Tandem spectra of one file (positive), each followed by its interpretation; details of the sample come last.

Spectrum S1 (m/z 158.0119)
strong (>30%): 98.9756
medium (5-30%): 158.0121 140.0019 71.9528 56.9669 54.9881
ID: Likely inorganic or metal-containing ion. (p = 0.80). It comes off at 8 s.

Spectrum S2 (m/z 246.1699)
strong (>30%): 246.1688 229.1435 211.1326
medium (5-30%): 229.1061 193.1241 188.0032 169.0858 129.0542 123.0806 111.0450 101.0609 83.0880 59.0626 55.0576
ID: Ranked ion formulas (unconfirmed): C12H24NO4+ (score 0.84, explains 60%). Under C12H24NO4+: fragment formulas: 229.1435 C12H21O4+, 211.1326 C12H19O3+, 193.1241 C12H17O2+, 169.0858 C9H13O3+, 129.0542 C6H9O3+, 123.0806 C8H11O+, 111.0450 C6H7O2+, 101.0609 C5H9O2+. Losses from the precursor: NH3 to 229.1435, H2O + NH3 to 211.1326. It comes off at 12 s.

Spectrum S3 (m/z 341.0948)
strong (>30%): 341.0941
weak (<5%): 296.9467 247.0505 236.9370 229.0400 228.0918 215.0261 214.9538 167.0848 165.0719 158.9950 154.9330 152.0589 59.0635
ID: Tentative composition C19H18O4P+. It comes off at 57 s.

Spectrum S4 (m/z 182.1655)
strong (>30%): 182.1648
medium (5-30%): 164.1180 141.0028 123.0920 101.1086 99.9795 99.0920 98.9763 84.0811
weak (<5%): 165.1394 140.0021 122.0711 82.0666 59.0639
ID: Tentative composition C10H20N3+. The call may need more than this one scan. (p = 0.62). It comes off at 125 s.
Peaks:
- 182.1648: precursor
- 165.1394: C10H17N2+
- 123.0920: C7H11N2+
- 101.1086: C5H13N2+
- 99.0920: C5H11N2+
- 84.0811: C5H10N+
- 82.0666: C5H8N+

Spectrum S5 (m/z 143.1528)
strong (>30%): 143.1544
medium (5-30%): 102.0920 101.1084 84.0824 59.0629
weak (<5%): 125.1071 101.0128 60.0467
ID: Ion C8H19N2+, likely [M+H]+ of C8H18N2; structure open. It comes off at 184 s.

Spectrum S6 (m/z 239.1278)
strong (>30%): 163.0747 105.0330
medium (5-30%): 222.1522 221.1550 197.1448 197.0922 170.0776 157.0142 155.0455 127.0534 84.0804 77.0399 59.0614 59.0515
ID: Fragments with one fitting formula: 84.0804 C5H10N+, 59.0614 C2H7N2+. It comes off at 189 s.

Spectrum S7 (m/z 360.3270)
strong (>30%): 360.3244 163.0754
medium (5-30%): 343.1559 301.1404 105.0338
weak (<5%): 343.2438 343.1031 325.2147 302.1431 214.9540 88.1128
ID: Composition C22H43NNaO+; not identified further. This ion alone may not settle the call. It comes off at 246 s.

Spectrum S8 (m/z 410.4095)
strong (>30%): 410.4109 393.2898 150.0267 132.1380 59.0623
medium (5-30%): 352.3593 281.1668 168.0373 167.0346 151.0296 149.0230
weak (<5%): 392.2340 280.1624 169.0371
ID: Fragments with one fitting formula: 132.1380 C7H18NO+. It comes off at 310 s.

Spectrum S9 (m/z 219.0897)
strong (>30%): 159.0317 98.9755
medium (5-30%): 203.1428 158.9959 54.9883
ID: Likely metal adduct ion. (p = 0.71). It comes off at 315 s.

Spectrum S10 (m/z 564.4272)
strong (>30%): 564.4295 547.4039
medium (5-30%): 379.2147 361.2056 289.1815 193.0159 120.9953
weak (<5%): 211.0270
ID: Tentatively Propanoic acid, 3,3'-sulfonylbis-, didodecyl ester, CCCCCCCCCCCCOC(=O)CCS(=O)(=O)CCC(=O)OCCCCCCCCCCCC or a related isomer (C30H58O6S, [M+NH4]+). (p = 0.61). It comes off at 350 s.
Ranked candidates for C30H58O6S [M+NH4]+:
- Propanoic acid, 3,3'-sulfonylbis-, didodecyl ester, CCCCCCCCCCCCOC(=O)CCS(=O)(=O)CCC(=O)OCCCCCCCCCCCC 0.61
- something else 0.39
Peaks:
- 564.4295: precursor
- 547.4039: C30H59O6S+
- 379.2147: C18H35O6S+
- 211.0270: C6H11O6S+
- 193.0159: C6H9O5S+
- 120.9953: C3H5O3S+

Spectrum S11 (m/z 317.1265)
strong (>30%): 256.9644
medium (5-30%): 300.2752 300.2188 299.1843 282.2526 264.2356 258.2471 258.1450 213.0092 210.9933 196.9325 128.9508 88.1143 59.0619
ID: Fragments with one fitting formula: 59.0619 C2H7N2+. It comes off at 380 s.

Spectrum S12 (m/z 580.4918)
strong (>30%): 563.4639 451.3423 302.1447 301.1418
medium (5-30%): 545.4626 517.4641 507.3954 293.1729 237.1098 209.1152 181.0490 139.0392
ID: Tentative composition C33H67NNaO5+. This ion alone may not settle the call. It comes off at 427 s.

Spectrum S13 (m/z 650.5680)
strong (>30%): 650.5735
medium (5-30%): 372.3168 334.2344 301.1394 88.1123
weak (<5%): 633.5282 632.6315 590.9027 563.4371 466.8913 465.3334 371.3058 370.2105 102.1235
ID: Fragments with one fitting formula: 88.1123 C5H14N+. It comes off at 429 s.

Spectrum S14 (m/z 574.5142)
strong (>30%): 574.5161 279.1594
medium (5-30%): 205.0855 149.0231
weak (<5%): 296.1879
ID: Composition C35H69NNaO3+; not identified further. This ion alone may not settle the call. It comes off at 430 s.

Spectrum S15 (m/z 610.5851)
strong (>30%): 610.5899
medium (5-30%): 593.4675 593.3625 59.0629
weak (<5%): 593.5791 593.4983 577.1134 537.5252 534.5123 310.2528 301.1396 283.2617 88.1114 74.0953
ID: Fragments with one fitting formula: 88.1114 C5H14N+, 74.0953 C4H12N+. It comes off at 430 s.

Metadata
Sample origin: Homo sapiens
This injection: method: reversed-phase LC-MS positive mode QTOF; neuropathy: absent; material: plasma; clinical group: diabetic
Dataset: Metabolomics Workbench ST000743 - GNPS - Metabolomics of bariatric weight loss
